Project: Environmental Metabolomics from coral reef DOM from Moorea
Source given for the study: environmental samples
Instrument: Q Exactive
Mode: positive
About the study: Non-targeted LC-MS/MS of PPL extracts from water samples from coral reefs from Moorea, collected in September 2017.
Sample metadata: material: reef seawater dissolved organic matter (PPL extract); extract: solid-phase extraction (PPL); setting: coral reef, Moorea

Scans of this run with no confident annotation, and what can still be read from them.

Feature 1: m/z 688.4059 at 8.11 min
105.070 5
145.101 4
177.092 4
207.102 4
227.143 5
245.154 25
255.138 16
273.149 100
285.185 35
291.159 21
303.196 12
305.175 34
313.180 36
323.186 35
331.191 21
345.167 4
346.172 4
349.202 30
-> Tentative composition C38H58NO10+.
Fragment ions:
  105.070 = C8H9+
  177.092 = C11H13O2+
  207.102 = C12H15O3+
  227.143 = C16H19O+
  245.154 = C16H21O2+
  255.138 = C17H19O2+
  273.149 = C17H21O3+
  285.185 = C19H25O2+
  291.159 = C17H23O4+
  303.196 = C19H27O3+
  305.175 = C18H25O4+
  313.180 = C20H25O3+
  323.186 = C18H27O5+
  331.191 = C20H27O4+
  349.202 = C20H29O5+

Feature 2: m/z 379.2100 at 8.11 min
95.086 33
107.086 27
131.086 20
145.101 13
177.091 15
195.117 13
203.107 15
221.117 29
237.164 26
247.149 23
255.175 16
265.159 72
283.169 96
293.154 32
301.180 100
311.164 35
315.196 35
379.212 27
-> C21H31O6+; most likely C21H30O6 as [M+H]+. No structure assigned.
Fragment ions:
  95.086 = C7H11+
  107.086 = C8H11+
  177.091 = C11H13O2+
  195.117 = C15H15+
  203.107 = C13H15O2+
  221.117 = C13H17O3+
  237.164 = C18H21+
  247.149 = C19H19+
  255.175 = C18H23O+
  265.159 = C19H21O+
  283.169 = C19H23O2+ (C2H8O4 lost)
  293.154 = C20H21O2+ (CH10O4 lost)
  301.180 = C19H25O3+ (C2H6O3 lost)
  311.164 = C20H23O3+ (CH8O3 lost)
  315.196 = C20H27O3+ (CH2O2 + H2O lost)
  379.212 = precursor

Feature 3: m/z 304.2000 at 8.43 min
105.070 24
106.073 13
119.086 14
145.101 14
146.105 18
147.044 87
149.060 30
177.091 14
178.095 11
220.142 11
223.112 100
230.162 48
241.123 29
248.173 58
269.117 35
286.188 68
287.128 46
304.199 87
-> Low-mass fragments fit 119.086 C9H11+, 105.070 C8H9+.

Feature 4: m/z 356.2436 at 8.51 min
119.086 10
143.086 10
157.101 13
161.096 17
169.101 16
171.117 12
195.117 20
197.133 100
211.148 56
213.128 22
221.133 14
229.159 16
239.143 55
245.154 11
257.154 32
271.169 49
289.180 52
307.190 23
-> C19H34NO5+; most likely C19H30O5 as [M+NH4]+. No structure assigned.
Fragment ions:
  119.086 = C9H11+
  143.086 = C11H11+
  157.101 = C12H13+
  161.096 = C11H13O+
  169.101 = C13H13+
  171.117 = C13H15+
  195.117 = C15H15+
  211.148 = C16H19+
  229.159 = C16H21O+
  239.143 = C17H19O+
  245.154 = C16H21O2+
  257.154 = C17H21O2+ (C2H13NO3 lost)
  271.169 = C18H23O2+ (CH11NO3 lost)
  289.180 = C18H25O3+ (CH9NO2 lost)
  307.190 = C18H27O4+ (CH7NO lost)

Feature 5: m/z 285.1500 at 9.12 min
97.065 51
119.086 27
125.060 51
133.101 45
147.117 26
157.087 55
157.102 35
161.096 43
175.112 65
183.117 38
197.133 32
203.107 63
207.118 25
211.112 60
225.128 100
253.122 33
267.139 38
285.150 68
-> Tentative composition C18H21O3+. This ion alone may not settle the call.
Fragment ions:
  97.065 = C6H9O+
  119.086 = C9H11+
  125.060 = C7H9O2+
  133.101 = C10H13+
  147.117 = C11H15+
  157.087 = C8H13O3+
  157.102 = C12H13+
  161.096 = C11H13O+
  175.112 = C12H15O+
  183.117 = C14H15+
  197.133 = C15H17+ (C3H4O3 lost)
  203.107 = C13H15O2+ (C5H6O lost)
  207.118 = C16H15+ (C2H6O3 lost)
  211.112 = C15H15O+ (C3H6O2 lost)
  225.128 = C16H17O+ (C2H4O2 lost)
  253.122 = C17H17O2+ (CH4O lost)
  267.139 = C18H19O2+ (H2O lost)
  285.150 = precursor

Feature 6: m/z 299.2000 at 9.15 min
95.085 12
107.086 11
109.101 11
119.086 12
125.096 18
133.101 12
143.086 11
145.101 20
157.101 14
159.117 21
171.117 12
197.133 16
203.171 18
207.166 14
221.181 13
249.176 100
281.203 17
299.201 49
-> Low-mass fragments fit 171.117 C13H15+, 159.117 C12H15+, 157.101 C12H13+, 143.086 C11H11+, 133.101 C10H13+, 125.096 C8H13O+, 119.086 C9H11+, 109.101 C8H13+, 107.086 C8H11+.

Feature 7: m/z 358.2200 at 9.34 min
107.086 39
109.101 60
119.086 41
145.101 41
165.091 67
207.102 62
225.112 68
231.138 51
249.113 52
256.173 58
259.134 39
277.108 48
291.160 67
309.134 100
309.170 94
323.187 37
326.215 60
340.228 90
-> Low-mass fragments fit 119.086 C9H11+, 109.101 C8H13+, 107.086 C8H11+.

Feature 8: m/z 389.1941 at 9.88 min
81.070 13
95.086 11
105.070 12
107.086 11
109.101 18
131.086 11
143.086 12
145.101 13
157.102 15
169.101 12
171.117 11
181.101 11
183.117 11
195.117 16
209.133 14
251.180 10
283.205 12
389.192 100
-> Tentative composition C20H30NaO6+.
Fragment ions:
  81.070 = C6H9+
  95.086 = C7H11+
  105.070 = C8H9+
  107.086 = C8H11+
  109.101 = C8H13+
  143.086 = C11H11+
  157.102 = C12H13+
  169.101 = C13H13+
  171.117 = C13H15+
  181.101 = C14H13+
  183.117 = C14H15+
  195.117 = C15H15+
  209.133 = C16H17+
  251.180 = C19H23+
  389.192 = precursor

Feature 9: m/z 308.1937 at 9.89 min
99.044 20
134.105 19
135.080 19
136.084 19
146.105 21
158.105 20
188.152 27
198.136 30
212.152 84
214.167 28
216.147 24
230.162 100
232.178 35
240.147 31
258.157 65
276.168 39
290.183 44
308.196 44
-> Tentative composition C18H27O4+. The selected precursor is its M+1 isotope peak.

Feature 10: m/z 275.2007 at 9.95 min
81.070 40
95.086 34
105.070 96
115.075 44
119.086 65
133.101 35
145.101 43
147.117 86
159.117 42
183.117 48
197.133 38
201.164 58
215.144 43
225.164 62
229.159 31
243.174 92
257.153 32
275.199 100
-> Losses from the precursor: CH4O to 243.174, C2H6O to 229.159. Low-mass fragments fit 159.117 C12H15+, 147.117 C11H15+, 133.101 C10H13+, 119.086 C9H11+, 115.075 C6H11O2+, 105.070 C8H9+, 95.086 C7H11+, 81.070 C6H9+.

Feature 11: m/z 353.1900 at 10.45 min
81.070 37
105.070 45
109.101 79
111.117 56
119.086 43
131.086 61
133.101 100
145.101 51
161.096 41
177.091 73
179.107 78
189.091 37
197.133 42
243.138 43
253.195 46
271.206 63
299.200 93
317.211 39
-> Low-mass fragments fit 133.101 C10H13+, 119.086 C9H11+, 111.117 C8H15+, 109.101 C8H13+, 105.070 C8H9+, 81.070 C6H9+.

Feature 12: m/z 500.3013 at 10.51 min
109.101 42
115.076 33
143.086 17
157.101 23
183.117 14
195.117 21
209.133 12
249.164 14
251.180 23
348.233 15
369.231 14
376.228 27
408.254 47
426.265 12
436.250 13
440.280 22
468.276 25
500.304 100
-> Losses from the precursor: CH4O to 468.276, C2H4O2 to 440.280. Ranked ion formulas (unconfirmed): C29H42NO6+, score 0.90. If C29H42NO6+: peaks explained: 468.276 C28H38NO5+, 440.280 C27H38NO4+, 436.250 C27H34NO4+, 426.265 C26H36NO4+, 408.254 C26H34NO3+, 348.233 C24H30NO+, 251.180 C19H23+, 249.164 C19H21+, 209.133 C16H17+, 195.117 C15H15+, 183.117 C14H15+, 157.101 C12H13+, 143.086 C11H11+, 115.076 C6H11O2+, 109.101 C8H13+.

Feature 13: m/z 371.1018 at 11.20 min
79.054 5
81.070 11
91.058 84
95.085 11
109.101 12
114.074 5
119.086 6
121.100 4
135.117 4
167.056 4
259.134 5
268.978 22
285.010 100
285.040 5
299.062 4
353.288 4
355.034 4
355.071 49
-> Low-mass fragments fit 119.086 C9H11+, 109.101 C8H13+, 95.085 C7H11+, 81.070 C6H9+.

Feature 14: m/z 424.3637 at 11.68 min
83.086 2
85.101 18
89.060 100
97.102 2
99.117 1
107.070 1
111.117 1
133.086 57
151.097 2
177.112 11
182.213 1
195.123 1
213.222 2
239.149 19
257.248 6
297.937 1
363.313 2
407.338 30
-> Likely Laureth-5, CCCCCCCCCCCCOCCOCCOCCOCCOCCO or a close isomer (C22H46O6, [M+NH4]+).
Fragment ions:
  85.101 = C6H13+
  239.149 = C10H23O6+
  407.338 = C22H47O6+ (NH3 lost)
Possible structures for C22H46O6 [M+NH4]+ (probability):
  Laureth-5, CCCCCCCCCCCCOCCOCCOCCOCCOCCO (0.82)
  none of these (0.18)

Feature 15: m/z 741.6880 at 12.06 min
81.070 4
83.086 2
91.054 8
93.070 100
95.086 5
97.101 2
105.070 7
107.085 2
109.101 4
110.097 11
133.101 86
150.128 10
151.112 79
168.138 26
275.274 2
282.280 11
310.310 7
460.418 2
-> Ranked ion formulas (unconfirmed): C48H89N2O3+, score 0.62. If right, neutral C48H88N2O3, [M+H]+. If C48H89N2O3+: fragment formulas: 310.310 C20H40NO+, 282.280 C18H36NO+, 168.138 C10H18NO+, 151.112 C10H15O+, 150.128 C10H16N+, 133.101 C10H13+, 110.097 C7H12N+, 109.101 C8H13+, 105.070 C8H9+, 95.086 C7H11+, 93.070 C7H9+, 91.054 C7H7+, 81.070 C6H9+.

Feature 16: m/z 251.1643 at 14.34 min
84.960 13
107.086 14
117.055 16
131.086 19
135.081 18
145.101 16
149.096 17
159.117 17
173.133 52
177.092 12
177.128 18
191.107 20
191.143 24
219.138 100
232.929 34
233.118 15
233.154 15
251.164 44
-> C15H23O3+; most likely C15H22O3 as [M+H]+. No structure assigned.
Fragment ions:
  107.086 = C8H11+
  117.055 = C5H9O3+
  135.081 = C9H11O+
  149.096 = C10H13O+
  159.117 = C12H15+ (C3H8O3 lost)
  173.133 = C13H17+ (C2H6O3 lost)
  177.092 = C11H13O2+ (C4H10O lost)
  177.128 = C12H17O+ (C3H6O2 lost)
  191.107 = C12H15O2+ (C3H8O lost)
  191.143 = C13H19O+ (C2H4O2 lost)
  219.138 = C14H19O2+ (CH4O lost)
  233.154 = C15H21O2+ (H2O lost)
  251.164 = precursor
